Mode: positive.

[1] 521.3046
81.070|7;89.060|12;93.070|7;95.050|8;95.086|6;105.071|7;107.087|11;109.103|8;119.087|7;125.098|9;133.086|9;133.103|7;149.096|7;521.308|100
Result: Fragments with one fitting formula: 149.096 C10H13O+, 95.086 C7H11+, 95.050 C6H7O+, 93.070 C7H9+, 89.060 C4H9O2+, 81.070 C6H9+. No confident formula. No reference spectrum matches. RT 3.9 min.

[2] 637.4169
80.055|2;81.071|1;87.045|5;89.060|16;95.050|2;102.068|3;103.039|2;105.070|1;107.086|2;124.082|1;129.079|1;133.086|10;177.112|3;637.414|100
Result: Fragments with one fitting formula: 107.086 C8H11+, 105.070 C8H9+, 103.039 C4H7O3+, 95.050 C6H7O+, 89.060 C4H9O2+, 87.045 C4H7O2+, 81.071 C6H9+. Tentative formulas, best first: C32H61O12+ (84% of fragment height); C33H57N4O8+ (88% of fragment height). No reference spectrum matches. RT 3.9 min.

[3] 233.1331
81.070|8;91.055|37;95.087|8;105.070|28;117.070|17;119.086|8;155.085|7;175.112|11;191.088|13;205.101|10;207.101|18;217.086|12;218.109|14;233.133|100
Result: Composition C18H17+; not identified further. A better scan would help confirm this. RT 3.9 min.
Assigned peaks: 81.070 = C6H9+; 91.055 = C7H7+; 105.070 = C8H9+; 117.070 = C9H9+; 119.086 = C9H11+; 155.085 = C12H11+; 205.101 = C16H13+; 218.109 = C17H14+•; 233.133 = precursor

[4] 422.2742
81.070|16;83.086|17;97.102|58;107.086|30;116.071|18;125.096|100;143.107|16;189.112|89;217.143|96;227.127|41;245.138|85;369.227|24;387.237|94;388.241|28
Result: Tentative composition C20H40NO8+. RT 3.8 min.
Assigned peaks: 81.070 = C6H9+; 83.086 = C6H11+; 97.102 = C7H13+; 107.086 = C8H11+; 125.096 = C8H13O+; 143.107 = C8H15O2+; 189.112 = C9H17O4+; 217.143 = C11H21O4+; 227.127 = C12H19O4+; 245.138 = C12H21O5+; 369.227 = C20H33O6+; 387.237 = C20H35O7+

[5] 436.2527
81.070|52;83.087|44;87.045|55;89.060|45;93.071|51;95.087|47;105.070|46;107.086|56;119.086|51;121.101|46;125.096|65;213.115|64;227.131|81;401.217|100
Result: Composition C20H38NO9+; not identified further. A better scan would help confirm this. RT 3.9 min.
Assigned peaks: 81.070 = C6H9+; 87.045 = C4H7O2+; 89.060 = C4H9O2+; 105.070 = C8H9+; 107.086 = C8H11+; 119.086 = C9H11+; 121.101 = C9H13+; 125.096 = C8H13O+; 213.115 = C14H15NO+•; 227.131 = C15H17NO+•; 401.217 = C20H33O8+

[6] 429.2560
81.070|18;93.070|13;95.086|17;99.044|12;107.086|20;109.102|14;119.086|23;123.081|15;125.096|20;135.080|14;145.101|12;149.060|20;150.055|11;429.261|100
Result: Fragments with one fitting formula: 145.101 C11H13+, 135.080 C9H11O+, 125.096 C8H13O+, 123.081 C8H11O+, 119.086 C9H11+, 109.102 C8H13+, 107.086 C8H11+, 99.044 C5H7O2+, 95.086 C7H11+, 93.070 C7H9+, 81.070 C6H9+. No confident formula. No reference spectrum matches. RT 3.9 min.

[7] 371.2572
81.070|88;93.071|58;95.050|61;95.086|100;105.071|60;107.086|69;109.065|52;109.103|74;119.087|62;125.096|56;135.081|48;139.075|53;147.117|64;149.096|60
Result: Likely formula C24H34O3 ([M+H]+, ion C24H35O3+). RT 3.8 min.
Assigned peaks: 81.070 = C6H9+; 95.050 = C6H7O+; 95.086 = C7H11+; 107.086 = C8H11+; 109.065 = C7H9O+; 125.096 = C8H13O+; 135.081 = C9H11O+; 139.075 = C8H11O2+; 147.117 = C11H15+; 149.096 = C10H13O+

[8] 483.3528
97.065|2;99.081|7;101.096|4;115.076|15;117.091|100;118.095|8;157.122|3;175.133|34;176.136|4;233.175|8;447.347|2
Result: Tentatively PPG (8), CC(O)COC(C)COC(C)COC(C)COC(C)COC(C)COC(C)COC(C)CO (C24H50O9, [M+H]+). RT 3.9 min.
Possible structures for C24H50O9 [M+H]+ (probability): PPG (8), CC(O)COC(C)COC(C)COC(C)COC(C)COC(C)COC(C)COC(C)CO (63%); CC(O)COC(C)COC(C)COC(C)COCC(C)OCC(C)OCC(C)OCC(C)O (6%); OCCCOCCCOCCCOCCCOCCCOCCCOCCCOCCCO (6%); none of these (25%)
Assigned peaks: 99.081 = C6H11O+; 101.096 = C6H13O+; 115.076 = C6H11O2+; 117.091 = C6H13O2+; 175.133 = C9H19O3+; 233.175 = C12H25O4+

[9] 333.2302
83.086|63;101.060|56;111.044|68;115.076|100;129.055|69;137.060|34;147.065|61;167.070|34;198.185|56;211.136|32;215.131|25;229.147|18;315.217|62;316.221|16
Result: Fragments with one fitting formula: 129.055 C6H9O3+, 115.076 C6H11O2+, 111.044 C6H7O2+, 101.060 C5H9O2+, 83.086 C6H11+. No confident formula. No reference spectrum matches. RT 3.9 min.

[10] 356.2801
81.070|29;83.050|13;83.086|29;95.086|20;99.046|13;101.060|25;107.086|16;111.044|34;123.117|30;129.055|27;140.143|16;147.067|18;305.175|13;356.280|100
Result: Tentative composition C20H38NO4+. A better scan would help confirm this. RT 4.0 min.
Assigned peaks: 81.070 = C6H9+; 83.050 = C5H7O+; 83.086 = C6H11+; 95.086 = C7H11+; 101.060 = C5H9O2+; 107.086 = C8H11+; 111.044 = C6H7O2+; 123.117 = C9H15+; 129.055 = C6H9O3+; 356.280 = precursor

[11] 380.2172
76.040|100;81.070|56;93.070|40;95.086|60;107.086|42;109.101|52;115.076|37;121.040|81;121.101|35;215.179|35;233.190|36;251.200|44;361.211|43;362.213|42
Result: Fragments with one fitting formula: 121.101 C9H13+, 115.076 C6H11O2+, 109.101 C8H13+, 107.086 C8H11+, 95.086 C7H11+, 93.070 C7H9+, 81.070 C6H9+, 76.040 C2H6NO2+. Tentative formulas, best first: C19H30N3O5+ (90% of fragment height). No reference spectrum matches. RT 3.9 min.

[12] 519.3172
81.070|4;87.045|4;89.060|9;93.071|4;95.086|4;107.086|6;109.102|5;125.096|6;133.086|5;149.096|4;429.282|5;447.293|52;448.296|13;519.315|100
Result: Fragments with one fitting formula: 149.096 C10H13O+, 125.096 C8H13O+, 109.102 C8H13+, 107.086 C8H11+, 95.086 C7H11+, 89.060 C4H9O2+, 81.070 C6H9+. No confident formula. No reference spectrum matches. RT 4.0 min.

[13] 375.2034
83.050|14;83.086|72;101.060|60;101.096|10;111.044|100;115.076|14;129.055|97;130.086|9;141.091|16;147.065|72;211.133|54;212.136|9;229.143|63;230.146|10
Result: Likely formula C18H30O8 ([M+H]+, ion C18H31O8+). RT 3.9 min.
Possible structures for C18H30O8 [M+H]+ (probability): 6-[6-(5-carboxypentanoyloxy)hexoxy]-6-oxohexanoic acid, O=C(O)CCCCC(=O)OCCCCCCOC(=O)CCCCC(=O)O (10%); none of these (90%)
Assigned peaks: 83.050 = C5H7O+; 83.086 = C6H11+; 101.060 = C5H9O2+; 101.096 = C6H13O+; 111.044 = C6H7O2+; 115.076 = C6H11O2+; 129.055 = C6H9O3+; 141.091 = C8H13O2+; 147.065 = C6H11O4+; 211.133 = C12H19O3+; 229.143 = C12H21O4+

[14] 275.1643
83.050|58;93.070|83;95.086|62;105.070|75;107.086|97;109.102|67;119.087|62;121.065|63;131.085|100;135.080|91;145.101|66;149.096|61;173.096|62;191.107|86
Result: Fragments with one fitting formula: 149.096 C10H13O+, 145.101 C11H13+, 135.080 C9H11O+, 121.065 C8H9O+, 109.102 C8H13+, 107.086 C8H11+, 105.070 C8H9+, 95.086 C7H11+, 93.070 C7H9+, 83.050 C5H7O+. No confident formula. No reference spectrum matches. RT 3.9 min.

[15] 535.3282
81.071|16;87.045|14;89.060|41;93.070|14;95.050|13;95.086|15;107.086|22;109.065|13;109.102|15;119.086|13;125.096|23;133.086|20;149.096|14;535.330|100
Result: Fragments with one fitting formula: 149.096 C10H13O+, 125.096 C8H13O+, 119.086 C9H11+, 109.102 C8H13+, 109.065 C7H9O+, 107.086 C8H11+, 95.086 C7H11+, 95.050 C6H7O+, 93.070 C7H9+, 89.060 C4H9O2+, 87.045 C4H7O2+, 81.071 C6H9+. Tentative formulas, best first: C30H47O8+ (96% of fragment height). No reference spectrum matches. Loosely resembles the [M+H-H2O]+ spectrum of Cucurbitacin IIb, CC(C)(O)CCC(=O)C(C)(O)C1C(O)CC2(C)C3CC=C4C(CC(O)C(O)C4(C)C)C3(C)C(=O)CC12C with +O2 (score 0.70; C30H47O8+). RT 4.0 min.

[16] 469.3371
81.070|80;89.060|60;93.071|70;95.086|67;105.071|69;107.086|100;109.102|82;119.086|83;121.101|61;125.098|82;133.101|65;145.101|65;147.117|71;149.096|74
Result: Tentative composition C24H45N4O5+. This spectrum alone may not be enough to confirm it. RT 3.9 min.
Assigned peaks: 81.070 = C6H9+; 95.086 = C7H11+; 107.086 = C8H11+; 109.102 = C8H13+; 119.086 = C9H11+; 121.101 = C9H13+; 145.101 = C11H13+; 147.117 = C11H15+; 149.096 = C10H13O+

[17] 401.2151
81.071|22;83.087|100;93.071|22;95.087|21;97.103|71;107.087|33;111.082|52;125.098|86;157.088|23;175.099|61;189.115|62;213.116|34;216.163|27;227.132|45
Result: Tentative composition C20H33O8+. May be an in-source fragment. Some main peaks are unassigned, so the spectrum may be mixed. RT 3.9 min.

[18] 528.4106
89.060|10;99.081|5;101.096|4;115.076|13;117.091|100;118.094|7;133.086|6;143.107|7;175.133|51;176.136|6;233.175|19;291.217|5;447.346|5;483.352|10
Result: Likely formula C26H54O9 ([M+NH4]+, ion C26H58NO9+). RT 3.9 min.
Possible structures for C26H54O9 [M+NH4]+ (probability): CCOCC(C)OCC(C)OCC(C)OCC(C)OCC(C)OCC(C)OCC(C)OCC(C)O (24%); CCOC(C)COC(C)COC(C)COC(C)COC(C)COC(C)COC(C)COC(C)CO (15%); none of these (61%)
Assigned peaks: 89.060 = C4H9O2+; 99.081 = C6H11O+; 101.096 = C6H13O+; 115.076 = C6H11O2+; 117.091 = C6H13O2+; 143.107 = C8H15O2+; 175.133 = C9H19O3+; 233.175 = C12H25O4+; 483.352 = C24H51O9+

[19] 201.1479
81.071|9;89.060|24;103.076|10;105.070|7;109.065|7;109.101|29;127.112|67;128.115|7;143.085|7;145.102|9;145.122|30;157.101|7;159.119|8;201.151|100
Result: Fragments with one fitting formula: 127.112 C8H15O+, 109.101 C8H13+, 103.076 C5H11O2+, 89.060 C4H9O2+, 81.071 C6H9+. Tentative formulas, best first: C11H21O3+ (66% of fragment height). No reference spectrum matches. RT 3.9 min.

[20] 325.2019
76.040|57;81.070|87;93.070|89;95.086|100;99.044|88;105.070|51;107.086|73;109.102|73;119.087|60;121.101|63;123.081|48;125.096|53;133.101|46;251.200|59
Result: Likely formula C18H28O5 ([M+H]+, ion C18H29O5+). RT 3.9 min.
Possible structures for C18H28O5 [M+H]+ (probability): Hymeglusin, CC(=CC(=O)O)C=C(C)CC(C)CCCCC1OC(=O)C1CO (9%); CC12CC3OCCCC3OC1CC1OC3CCCOC3CC1O2 (5%); none of these (86%)
Assigned peaks: 81.070 = C6H9+; 93.070 = C7H9+; 95.086 = C7H11+; 99.044 = C5H7O2+; 105.070 = C8H9+; 107.086 = C8H11+; 109.102 = C8H13+; 121.101 = C9H13+; 123.081 = C8H11O+; 125.096 = C8H13O+; 251.200 = C16H27O2+

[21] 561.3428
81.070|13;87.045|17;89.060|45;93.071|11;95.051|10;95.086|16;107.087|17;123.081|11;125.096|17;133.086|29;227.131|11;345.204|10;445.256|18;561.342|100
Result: Tentative composition C32H49O8+. Another ion of the same compound would help confirm this. RT 3.9 min.
Assigned peaks: 81.070 = C6H9+; 87.045 = C4H7O2+; 95.086 = C7H11+; 123.081 = C8H11O+; 125.096 = C8H13O+; 561.342 = precursor

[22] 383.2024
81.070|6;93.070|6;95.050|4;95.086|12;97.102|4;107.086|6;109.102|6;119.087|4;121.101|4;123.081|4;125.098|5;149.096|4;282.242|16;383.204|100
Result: Fragments with one fitting formula: 149.096 C10H13O+, 123.081 C8H11O+, 121.101 C9H13+, 109.102 C8H13+, 107.086 C8H11+, 97.102 C7H13+, 95.086 C7H11+, 95.050 C6H7O+, 93.070 C7H9+, 81.070 C6H9+. No confident formula. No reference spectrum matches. RT 3.9 min.

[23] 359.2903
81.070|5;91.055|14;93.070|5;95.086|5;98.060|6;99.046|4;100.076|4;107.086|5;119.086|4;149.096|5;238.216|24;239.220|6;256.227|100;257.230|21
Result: Fragments with one fitting formula: 107.086 C8H11+, 98.060 C5H8NO+, 93.070 C7H9+, 91.055 C7H7+. Tentative formulas, best first: C19H39N2O4+ (84% of fragment height). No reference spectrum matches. RT 3.8 min.

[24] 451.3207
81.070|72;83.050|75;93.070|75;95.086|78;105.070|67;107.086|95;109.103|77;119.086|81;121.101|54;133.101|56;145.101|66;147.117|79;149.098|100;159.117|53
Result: Composition C30H43O3+; not identified further. A better scan would help confirm this. RT 3.8 min.
Assigned peaks: 81.070 = C6H9+; 83.050 = C5H7O+; 93.070 = C7H9+; 95.086 = C7H11+; 105.070 = C8H9+; 107.086 = C8H11+; 119.086 = C9H11+; 121.101 = C9H13+; 145.101 = C11H13+; 147.117 = C11H15+; 159.117 = C12H15+

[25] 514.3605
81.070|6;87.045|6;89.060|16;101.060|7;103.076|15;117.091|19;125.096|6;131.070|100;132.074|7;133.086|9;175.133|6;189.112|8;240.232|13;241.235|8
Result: Likely formula C24H48O10 ([M+NH4]+, ion C24H52NO10+). RT 4.0 min.
Assigned peaks: 81.070 = C6H9+; 87.045 = C4H7O2+; 89.060 = C4H9O2+; 101.060 = C5H9O2+; 103.076 = C5H11O2+; 117.091 = C6H13O2+; 125.096 = C8H13O+; 131.070 = C6H11O3+; 175.133 = C9H19O3+; 189.112 = C9H17O4+; 240.232 = C15H30NO+

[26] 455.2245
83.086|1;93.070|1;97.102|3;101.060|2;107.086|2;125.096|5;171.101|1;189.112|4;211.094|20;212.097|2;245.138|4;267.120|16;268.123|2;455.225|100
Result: Tentative composition C21H36NaO9+. RT 4.0 min.
Assigned peaks: 83.086 = C6H11+; 93.070 = C7H9+; 97.102 = C7H13+; 101.060 = C5H9O2+; 107.086 = C8H11+; 125.096 = C8H13O+; 171.101 = C9H15O3+; 189.112 = C9H17O4+; 211.094 = C9H16NaO4+; 245.138 = C12H21O5+; 267.120 = C12H20NaO5+; 455.225 = precursor

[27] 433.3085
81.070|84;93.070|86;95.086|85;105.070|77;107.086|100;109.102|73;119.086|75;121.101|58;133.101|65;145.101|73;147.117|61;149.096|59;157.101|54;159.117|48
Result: Tentative composition C30H41O2+. RT 3.9 min.
Assigned peaks: 81.070 = C6H9+; 93.070 = C7H9+; 95.086 = C7H11+; 105.070 = C8H9+; 107.086 = C8H11+; 109.102 = C8H13+; 119.086 = C9H11+; 121.101 = C9H13+; 145.101 = C11H13+; 147.117 = C11H15+; 149.096 = C10H13O+; 157.101 = C12H13+; 159.117 = C12H15+

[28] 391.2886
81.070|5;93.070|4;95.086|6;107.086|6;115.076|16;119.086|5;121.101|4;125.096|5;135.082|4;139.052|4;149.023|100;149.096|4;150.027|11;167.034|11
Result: Fragments with one fitting formula: 125.096 C8H13O+, 115.076 C6H11O2+, 107.086 C8H11+, 95.086 C7H11+, 81.070 C6H9+. No confident formula. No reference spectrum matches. RT 3.9 min.

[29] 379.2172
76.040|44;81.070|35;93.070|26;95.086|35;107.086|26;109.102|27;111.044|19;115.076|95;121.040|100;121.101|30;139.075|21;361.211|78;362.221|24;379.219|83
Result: Fragments with one fitting formula: 121.101 C9H13+, 115.076 C6H11O2+, 111.044 C6H7O2+, 109.102 C8H13+, 107.086 C8H11+, 95.086 C7H11+, 93.070 C7H9+, 81.070 C6H9+, 76.040 C2H6NO2+. No confident formula. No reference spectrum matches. RT 3.9 min.

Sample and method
Listed for the study as a whole: Homo sapiens, environmental samples
MS platform: Orbitrap (Q-Exactive)
Study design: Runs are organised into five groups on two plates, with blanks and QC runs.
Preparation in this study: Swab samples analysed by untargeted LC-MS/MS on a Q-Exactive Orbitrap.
Material: swab
